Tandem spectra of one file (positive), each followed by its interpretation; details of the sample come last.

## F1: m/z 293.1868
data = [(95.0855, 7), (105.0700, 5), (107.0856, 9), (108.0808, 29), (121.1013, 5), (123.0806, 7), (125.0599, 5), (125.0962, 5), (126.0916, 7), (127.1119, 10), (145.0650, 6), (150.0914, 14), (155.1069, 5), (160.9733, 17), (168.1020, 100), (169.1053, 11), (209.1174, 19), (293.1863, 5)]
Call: Ranked ion formulas (unconfirmed): C16H25N2O3+ (89% of fragment height). The first would be C16H24N2O3 as [M+H]+. If C16H25N2O3+: fragment formulas: 209.1174 C12H17O3+, 168.1020 C9H14NO2+, 155.1069 C9H15O2+, 150.0914 C9H12NO+, 145.0650 C10H9O+, 127.1119 C8H15O+, 126.0916 C7H12NO+, 125.0962 C8H13O+, 125.0599 C7H9O2+, 123.0806 C8H11O+, 121.1013 C9H13+, 108.0808 C7H10N+, 107.0856 C8H11+, 105.0700 C8H9+, 95.0855 C7H11+. RT 3.6 min.

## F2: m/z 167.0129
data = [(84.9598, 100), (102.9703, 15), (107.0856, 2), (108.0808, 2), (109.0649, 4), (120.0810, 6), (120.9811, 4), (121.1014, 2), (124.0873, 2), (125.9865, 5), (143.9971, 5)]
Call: Likely inorganic or metal-containing ion. RT 3.6 min.

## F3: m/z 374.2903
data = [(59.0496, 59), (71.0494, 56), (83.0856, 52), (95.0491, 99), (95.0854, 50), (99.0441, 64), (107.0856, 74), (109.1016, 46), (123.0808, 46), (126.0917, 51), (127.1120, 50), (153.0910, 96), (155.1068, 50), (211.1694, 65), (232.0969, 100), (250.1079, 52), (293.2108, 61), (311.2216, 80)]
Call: Composition C20H40NO5+; not identified further. RT 3.5 min.
Peak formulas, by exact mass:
- m/z 59.0496 C3H7O+
- m/z 71.0494 C4H7O+
- m/z 83.0856 C6H11+
- m/z 95.0491 C6H7O+
- m/z 95.0854 C7H11+
- m/z 99.0441 C5H7O2+
- m/z 107.0856 C8H11+
- m/z 109.1016 C8H13+
- m/z 123.0808 C8H11O+
- m/z 127.1120 C8H15O+
- m/z 153.0910 C9H13O2+
- m/z 155.1068 C9H15O2+
- m/z 211.1694 C13H23O2+ (C7H17NO3 lost)
- m/z 293.2108 C18H29O3+ (C2H11NO2 lost)
- m/z 311.2216 C18H31O4+ (C2H9NO lost)

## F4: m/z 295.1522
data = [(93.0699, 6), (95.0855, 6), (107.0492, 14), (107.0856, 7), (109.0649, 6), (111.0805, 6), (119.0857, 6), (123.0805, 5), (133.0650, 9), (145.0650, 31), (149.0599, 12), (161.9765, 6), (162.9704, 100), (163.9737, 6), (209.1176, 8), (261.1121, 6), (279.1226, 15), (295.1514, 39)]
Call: Tentative composition C14H24NaO5+. Another ion of the same compound would help confirm this. RT 3.5 min.

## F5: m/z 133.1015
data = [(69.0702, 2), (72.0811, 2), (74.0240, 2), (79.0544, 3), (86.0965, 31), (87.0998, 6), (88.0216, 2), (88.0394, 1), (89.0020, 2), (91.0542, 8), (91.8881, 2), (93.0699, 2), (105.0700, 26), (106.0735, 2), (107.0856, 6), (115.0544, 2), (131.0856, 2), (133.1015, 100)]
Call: Precursor loses C2H4 to 105.0700, C3H6 to 91.0542. By mass alone: 131.0856 C10H11+, 107.0856 C8H11+, 105.0700 C8H9+, 93.0699 C7H9+, 91.0542 C7H7+, 79.0544 C6H7+. Possible markers: 91.0542 (benzyl or tropylium). RT 3.4 min.

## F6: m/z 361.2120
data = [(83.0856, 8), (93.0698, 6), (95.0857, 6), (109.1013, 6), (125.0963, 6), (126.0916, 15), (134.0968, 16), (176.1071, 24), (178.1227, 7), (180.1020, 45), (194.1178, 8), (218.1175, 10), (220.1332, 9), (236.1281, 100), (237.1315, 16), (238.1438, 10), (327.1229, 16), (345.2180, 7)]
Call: Tentative composition C20H29N2O4+. This scan alone may not settle the call. RT 3.6 min.
Peak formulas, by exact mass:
- m/z 83.0856 C6H11+
- m/z 93.0698 C7H9+
- m/z 95.0857 C7H11+
- m/z 109.1013 C8H13+
- m/z 125.0963 C8H13O+
- m/z 126.0916 C7H12NO+
- m/z 134.0968 C9H12N+
- m/z 176.1071 C11H14NO+ (C9H15NO3 lost)
- m/z 178.1227 C11H16NO+ (C9H13NO3 lost)
- m/z 180.1020 C10H14NO2+ (C10H15NO2 lost)
- m/z 194.1178 C11H16NO2+ (C9H13NO2 lost)
- m/z 218.1175 C13H16NO2+ (C7H13NO2 lost)
- m/z 220.1332 C13H18NO2+ (C7H11NO2 lost)
- m/z 236.1281 C13H18NO3+ (C7H11NO lost)
- m/z 238.1438 C13H20NO3+ (C7H9NO lost)

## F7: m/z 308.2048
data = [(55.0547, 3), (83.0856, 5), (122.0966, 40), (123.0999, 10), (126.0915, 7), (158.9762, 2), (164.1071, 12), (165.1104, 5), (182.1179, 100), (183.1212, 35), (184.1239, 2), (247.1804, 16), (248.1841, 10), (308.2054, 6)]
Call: By mass alone: 164.1071 C10H14NO+, 126.0915 C7H12NO+, 122.0966 C8H12N+. RT 3.7 min.

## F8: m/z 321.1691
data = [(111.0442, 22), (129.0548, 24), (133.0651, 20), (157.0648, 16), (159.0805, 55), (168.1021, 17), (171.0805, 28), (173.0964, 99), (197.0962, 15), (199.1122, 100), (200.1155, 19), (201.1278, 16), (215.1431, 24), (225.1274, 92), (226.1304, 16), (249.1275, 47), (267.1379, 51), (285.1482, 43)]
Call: C18H25O5+; most likely C18H24O5 as [M+H]+. No structure assigned. RT 3.5 min.
Peak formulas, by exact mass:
- m/z 111.0442 C6H7O2+
- m/z 129.0548 C6H9O3+ (C12H16O2 lost)
- m/z 133.0651 C9H9O+ (C9H16O4 lost)
- m/z 157.0648 C11H9O+ (C7H16O4 lost)
- m/z 159.0805 C11H11O+ (C7H14O4 lost)
- m/z 171.0805 C12H11O+ (C6H14O4 lost)
- m/z 173.0964 C12H13O+ (C6H12O4 lost)
- m/z 199.1122 C14H15O+ (C4H10O4 lost)
- m/z 201.1278 C14H17O+ (C4H8O4 lost)
- m/z 215.1431 C15H19O+ (C3H6O4 lost)
- m/z 225.1274 C16H17O+ (C2H8O4 lost)
- m/z 249.1275 C18H17O+ (H8O4 lost)
- m/z 267.1379 C18H19O2+ (3 H2O lost)
- m/z 285.1482 C18H21O3+ (2 H2O lost)
Ranked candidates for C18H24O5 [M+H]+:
- CC1C=Cc2cc(O)ccc2C1CCC(O)CC(O)CC(=O)O: 47%
- other: 53%

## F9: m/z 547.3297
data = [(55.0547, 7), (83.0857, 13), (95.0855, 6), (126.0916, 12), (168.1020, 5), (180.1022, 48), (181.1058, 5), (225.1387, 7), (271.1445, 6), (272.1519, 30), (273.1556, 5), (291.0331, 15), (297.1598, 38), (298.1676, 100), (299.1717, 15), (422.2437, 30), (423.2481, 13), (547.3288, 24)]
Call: Tentative composition C32H43N4O4+. This scan alone may not settle the call. RT 3.5 min.
Peak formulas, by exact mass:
- m/z 55.0547 C4H7+
- m/z 83.0857 C6H11+
- m/z 95.0855 C7H11+
- m/z 126.0916 C7H12NO+
- m/z 168.1020 C9H14NO2+
- m/z 180.1022 C10H14NO2+
- m/z 225.1387 C15H17N2+
- m/z 271.1445 C16H19N2O2+
- m/z 272.1519 C16H20N2O2+•
- m/z 297.1598 C18H21N2O2+
- m/z 298.1676 C18H22N2O2+•
- m/z 422.2437 C25H32N3O3+ (C7H11NO lost)
- m/z 547.3288 C32H43N4O4+ (precursor)

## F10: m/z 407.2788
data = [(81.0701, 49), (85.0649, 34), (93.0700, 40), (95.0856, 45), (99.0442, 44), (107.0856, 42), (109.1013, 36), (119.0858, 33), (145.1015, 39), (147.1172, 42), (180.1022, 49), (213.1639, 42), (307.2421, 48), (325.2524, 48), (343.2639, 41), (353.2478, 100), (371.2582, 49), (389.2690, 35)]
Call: Precursor loses H2O to 389.2690, 2 H2O to 371.2582, 3 H2O to 353.2478, CH2O2 + H2O to 343.2639. By mass alone: 147.1172 C11H15+, 145.1015 C11H13+, 119.0858 C9H11+, 109.1013 C8H13+, 107.0856 C8H11+, 99.0442 C5H7O2+, 95.0856 C7H11+, 93.0700 C7H9+, 85.0649 C5H9O+, 81.0701 C6H9+. RT 3.6 min.

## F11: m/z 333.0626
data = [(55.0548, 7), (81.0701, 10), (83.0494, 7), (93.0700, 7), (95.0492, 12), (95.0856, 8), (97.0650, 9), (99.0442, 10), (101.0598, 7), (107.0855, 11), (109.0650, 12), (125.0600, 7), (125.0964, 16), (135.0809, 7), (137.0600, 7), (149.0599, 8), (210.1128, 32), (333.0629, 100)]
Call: Composition C12H14N4NaO4S+; not identified further. Class: Benzene and substituted derivatives. Another ion of the same compound would help confirm this. RT 3.4 min.
Peak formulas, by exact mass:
- m/z 55.0548 C4H7+
- m/z 81.0701 C6H9+
- m/z 83.0494 C5H7O+
- m/z 93.0700 C7H9+
- m/z 95.0492 C6H7O+
- m/z 95.0856 C7H11+
- m/z 97.0650 C6H9O+
- m/z 99.0442 C5H7O2+
- m/z 101.0598 C5H9O2+
- m/z 107.0855 C8H11+
- m/z 109.0650 C7H9O+
- m/z 125.0600 C7H9O2+
- m/z 125.0964 C8H13O+
- m/z 135.0809 C9H11O+ (C3H3N4NaO3S lost)
- m/z 137.0600 C8H9O2+ (C4H5N4NaO2S lost)
- m/z 149.0599 C9H9O2+ (C3H5N4NaO2S lost)
- m/z 333.0629 C12H14N4NaO4S+ (precursor)

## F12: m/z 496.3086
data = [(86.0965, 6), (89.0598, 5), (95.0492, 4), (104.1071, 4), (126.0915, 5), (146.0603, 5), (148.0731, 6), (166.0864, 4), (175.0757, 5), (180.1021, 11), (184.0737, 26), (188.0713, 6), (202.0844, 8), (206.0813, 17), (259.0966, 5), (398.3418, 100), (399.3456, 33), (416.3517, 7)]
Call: Tentative composition C27H46NO5S+. This scan alone may not settle the call. RT 3.4 min.
Peak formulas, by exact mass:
- m/z 86.0965 C5H12N+
- m/z 104.1071 C5H14NO+
- m/z 126.0915 C7H12NO+
- m/z 146.0603 C9H8NO+
- m/z 175.0757 C11H11O2+
- m/z 180.1021 C10H14NO2+
- m/z 184.0737 C9H12O4+•
- m/z 188.0713 C11H10NO2+
- m/z 206.0813 C11H12NO3+
- m/z 259.0966 C15H15O4+
- m/z 398.3418 C27H44NO+ (H2O4S lost)
- m/z 416.3517 C27H46NO2+ (SO3 lost)
Ranked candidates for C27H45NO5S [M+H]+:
- CC(C)CCCC(C)C1CCC2C3CC(=NO)C4=CC(OS(=O)(=O)O)CCC4(C)C3CCC12C: 15%
- other: 85%

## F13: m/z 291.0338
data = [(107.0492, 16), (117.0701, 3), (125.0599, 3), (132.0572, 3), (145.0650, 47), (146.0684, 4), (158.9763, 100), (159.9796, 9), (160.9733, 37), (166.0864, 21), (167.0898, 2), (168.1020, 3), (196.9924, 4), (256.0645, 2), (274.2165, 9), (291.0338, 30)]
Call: Tentative composition C16H13Cl2O+. RT 3.5 min.
Peak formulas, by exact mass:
- m/z 107.0492 C7H7O+ (C9H6Cl2 lost)
- m/z 145.0650 C10H9O+ (C6H4Cl2 lost)
- m/z 158.9763 C7H5Cl2+ (C9H8O lost)
- m/z 196.9924 C10H7Cl2+ (C6H6O lost)
- m/z 291.0338 C16H13Cl2O+ (precursor)

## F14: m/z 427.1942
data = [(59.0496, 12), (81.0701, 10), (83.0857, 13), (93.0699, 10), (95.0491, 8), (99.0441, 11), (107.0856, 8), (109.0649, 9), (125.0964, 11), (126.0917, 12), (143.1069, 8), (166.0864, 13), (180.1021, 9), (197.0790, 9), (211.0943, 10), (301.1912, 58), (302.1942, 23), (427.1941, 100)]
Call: By mass alone: 143.1069 C8H15O2+, 126.0917 C7H12NO+, 125.0964 C8H13O+, 109.0649 C7H9O+, 107.0856 C8H11+, 99.0441 C5H7O2+, 95.0491 C6H7O+, 93.0699 C7H9+, 83.0857 C6H11+, 81.0701 C6H9+, 59.0496 C3H7O+. RT 3.6 min.

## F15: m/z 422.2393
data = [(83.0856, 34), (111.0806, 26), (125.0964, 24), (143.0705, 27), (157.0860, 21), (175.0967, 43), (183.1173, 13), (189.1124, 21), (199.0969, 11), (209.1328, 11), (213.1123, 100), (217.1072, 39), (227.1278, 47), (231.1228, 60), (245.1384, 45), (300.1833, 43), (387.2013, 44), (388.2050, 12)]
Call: Tentative composition C19H36NO9+. RT 3.6 min.
Peak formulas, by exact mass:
- m/z 83.0856 C6H11+
- m/z 111.0806 C7H11O+
- m/z 125.0964 C8H13O+
- m/z 143.0705 C7H11O3+
- m/z 157.0860 C8H13O3+
- m/z 175.0967 C8H15O4+
- m/z 183.1173 C14H15+
- m/z 189.1124 C9H17O4+
- m/z 199.0969 C10H15O4+
- m/z 209.1328 C16H17+
- m/z 213.1123 C11H17O4+
- m/z 217.1072 C10H17O5+
- m/z 227.1278 C12H19O4+ (C7H17NO5 lost)
- m/z 231.1228 C11H19O5+ (C8H17NO4 lost)
- m/z 245.1384 C12H21O5+ (C7H15NO4 lost)
- m/z 387.2013 C19H31O8+ (H2O + NH3 lost)

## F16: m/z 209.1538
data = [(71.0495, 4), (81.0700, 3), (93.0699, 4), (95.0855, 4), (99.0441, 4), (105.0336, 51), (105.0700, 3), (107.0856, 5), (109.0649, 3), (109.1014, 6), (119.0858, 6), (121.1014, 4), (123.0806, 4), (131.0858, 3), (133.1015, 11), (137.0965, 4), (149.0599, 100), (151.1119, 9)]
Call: C13H21O2+; most likely C13H20O2 as [M+H]+. No structure assigned. Much of the strong signal is not assigned to this ion. RT 3.5 min.

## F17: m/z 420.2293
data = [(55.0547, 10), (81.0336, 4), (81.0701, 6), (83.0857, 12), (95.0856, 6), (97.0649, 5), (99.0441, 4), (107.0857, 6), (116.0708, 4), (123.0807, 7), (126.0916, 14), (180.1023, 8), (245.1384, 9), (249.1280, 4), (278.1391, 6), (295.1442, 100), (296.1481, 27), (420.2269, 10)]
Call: Tentative composition C25H30N3O3+. This scan alone may not settle the call. RT 3.4 min.
Peak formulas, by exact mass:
- m/z 55.0547 C4H7+
- m/z 81.0336 C5H5O+
- m/z 81.0701 C6H9+
- m/z 83.0857 C6H11+
- m/z 95.0856 C7H11+
- m/z 97.0649 C6H9O+
- m/z 99.0441 C5H7O2+
- m/z 107.0857 C8H11+
- m/z 116.0708 C5H10NO2+
- m/z 123.0807 C8H11O+
- m/z 126.0916 C7H12NO+
- m/z 180.1023 C10H14NO2+
- m/z 249.1280 C18H17O+ (C7H13N3O2 lost)
- m/z 295.1442 C18H19N2O2+ (C7H11NO lost)
- m/z 420.2269 C25H30N3O3+ (precursor)

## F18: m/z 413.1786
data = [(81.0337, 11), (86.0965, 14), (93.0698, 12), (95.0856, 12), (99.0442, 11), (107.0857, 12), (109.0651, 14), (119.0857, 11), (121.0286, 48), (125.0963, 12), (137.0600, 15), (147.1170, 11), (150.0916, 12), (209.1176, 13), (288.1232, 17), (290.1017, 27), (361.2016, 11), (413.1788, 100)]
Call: By mass alone: 150.0916 C9H12NO+, 147.1170 C11H15+, 137.0600 C8H9O2+, 125.0963 C8H13O+, 119.0857 C9H11+, 109.0651 C7H9O+, 107.0857 C8H11+, 99.0442 C5H7O2+, 95.0856 C7H11+, 93.0698 C7H9+, 86.0965 C5H12N+, 81.0337 C5H5O+. Possible markers: 86.0965 (leucine or isoleucine immonium). RT 3.5 min.

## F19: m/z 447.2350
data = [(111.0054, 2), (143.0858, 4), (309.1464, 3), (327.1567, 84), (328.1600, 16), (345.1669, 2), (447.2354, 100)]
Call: Tentatively pravastatin, CCC(C)C(=O)OC1CC(O)C=C2C=CC(C)C(CCC(O)CC(O)CC(=O)O)C21 (C23H36O7, [M+Na]+). RT 3.6 min.
Peak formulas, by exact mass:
- m/z 143.0858 C11H11+
- m/z 327.1567 C18H24NaO4+ (C5H12O3 lost)
- m/z 447.2354 C23H36NaO7+ (precursor)
Ranked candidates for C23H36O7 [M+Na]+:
- pravastatin, CCC(C)C(=O)OC1CC(O)C=C2C=CC(C)C(CCC(O)CC(O)CC(=O)O)C21: 65%
- CCC(C)C(=O)OC1CC=CC2=CC(O)C(C)C(CCC(O)CC(O)CC(=O)O)C21: 12%
- CCC(O)CC(O)C(C(=O)O)C1C(C)C=CC2=CC(O)CC(OC(=O)C(C)CC)C21: 4%
- CCC(C)C(=O)OC1(O)CC(O)C=C2C=CC(C)C(CCCCC(O)CC(=O)O)C21: 3%
- other: 16%

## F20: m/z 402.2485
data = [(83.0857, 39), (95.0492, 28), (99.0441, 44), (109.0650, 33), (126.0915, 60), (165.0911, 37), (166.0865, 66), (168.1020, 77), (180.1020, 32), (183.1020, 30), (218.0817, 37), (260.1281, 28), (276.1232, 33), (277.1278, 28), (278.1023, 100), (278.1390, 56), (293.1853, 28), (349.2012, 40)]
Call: Tentative composition C20H36NO7+. This scan alone may not settle the call. RT 3.5 min.
Peak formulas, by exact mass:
- m/z 83.0857 C6H11+
- m/z 95.0492 C6H7O+
- m/z 99.0441 C5H7O2+
- m/z 109.0650 C7H9O+
- m/z 165.0911 C10H13O2+
- m/z 166.0865 C9H12NO2+
- m/z 168.1020 C9H14NO2+
- m/z 180.1020 C10H14NO2+
- m/z 183.1020 C10H15O3+
- m/z 218.0817 C12H12NO3+ (C8H24O4 lost)
- m/z 277.1278 C12H21O7+ (C8H15N lost)
- m/z 349.2012 C20H29O5+ (2 H2O + NH3 lost)

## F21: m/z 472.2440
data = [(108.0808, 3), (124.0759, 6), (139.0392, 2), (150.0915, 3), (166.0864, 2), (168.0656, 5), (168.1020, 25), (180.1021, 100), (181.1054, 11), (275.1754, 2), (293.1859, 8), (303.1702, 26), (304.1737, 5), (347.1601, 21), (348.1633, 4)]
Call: Tentative composition C25H34N3O6+. RT 3.4 min.
Peak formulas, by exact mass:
- m/z 124.0759 C7H10NO+
- m/z 168.0656 C8H10NO3+
- m/z 168.1020 C9H14NO2+
- m/z 180.1021 C10H14NO2+
- m/z 293.1859 C16H25N2O3+ (C9H9NO3 lost)
- m/z 303.1702 C17H23N2O3+ (C8H11NO3 lost)
- m/z 347.1601 C18H23N2O5+ (C7H11NO lost)

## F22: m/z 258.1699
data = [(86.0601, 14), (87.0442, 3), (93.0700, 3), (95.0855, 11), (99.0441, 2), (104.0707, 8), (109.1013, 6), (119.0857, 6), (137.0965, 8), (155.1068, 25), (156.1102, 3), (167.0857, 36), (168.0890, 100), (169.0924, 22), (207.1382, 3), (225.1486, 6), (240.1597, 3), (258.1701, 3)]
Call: Tentative composition C13H24NO4+. This scan alone may not settle the call. Much of the strong signal is not assigned to this ion. RT 3.4 min.

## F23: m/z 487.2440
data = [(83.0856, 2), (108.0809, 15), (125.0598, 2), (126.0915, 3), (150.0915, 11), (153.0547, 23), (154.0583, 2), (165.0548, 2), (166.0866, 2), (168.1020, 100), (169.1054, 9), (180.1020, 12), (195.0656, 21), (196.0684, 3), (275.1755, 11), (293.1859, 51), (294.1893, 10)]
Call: By mass alone: 153.0547 C8H9O3+, 150.0915 C9H12NO+, 108.0809 C7H10N+. RT 3.5 min.

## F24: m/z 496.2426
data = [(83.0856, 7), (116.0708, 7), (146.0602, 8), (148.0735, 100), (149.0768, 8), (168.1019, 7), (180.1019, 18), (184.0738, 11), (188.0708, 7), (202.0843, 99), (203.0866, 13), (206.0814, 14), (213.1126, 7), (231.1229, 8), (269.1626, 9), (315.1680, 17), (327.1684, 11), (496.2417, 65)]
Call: By mass alone: 116.0708 C5H10NO2+, 83.0856 C6H11+. RT 3.5 min.

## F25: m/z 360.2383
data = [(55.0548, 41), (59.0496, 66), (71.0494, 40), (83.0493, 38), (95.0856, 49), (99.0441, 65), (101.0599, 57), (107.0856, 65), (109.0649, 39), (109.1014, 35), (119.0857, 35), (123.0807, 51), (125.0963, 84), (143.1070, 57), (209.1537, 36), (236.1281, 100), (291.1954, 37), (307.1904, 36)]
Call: C18H34NO6+; most likely C18H30O6 as [M+NH4]+. No structure assigned. RT 3.5 min.
Peak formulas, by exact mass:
- m/z 55.0548 C4H7+
- m/z 59.0496 C3H7O+
- m/z 71.0494 C4H7O+
- m/z 83.0493 C5H7O+
- m/z 95.0856 C7H11+
- m/z 99.0441 C5H7O2+
- m/z 101.0599 C5H9O2+
- m/z 107.0856 C8H11+
- m/z 109.0649 C7H9O+
- m/z 109.1014 C8H13+
- m/z 119.0857 C9H11+
- m/z 123.0807 C8H11O+
- m/z 125.0963 C8H13O+
- m/z 143.1070 C8H15O2+
- m/z 209.1537 C13H21O2+ (C5H13NO4 lost)
- m/z 307.1904 C18H27O4+ (2 H2O + NH3 lost)

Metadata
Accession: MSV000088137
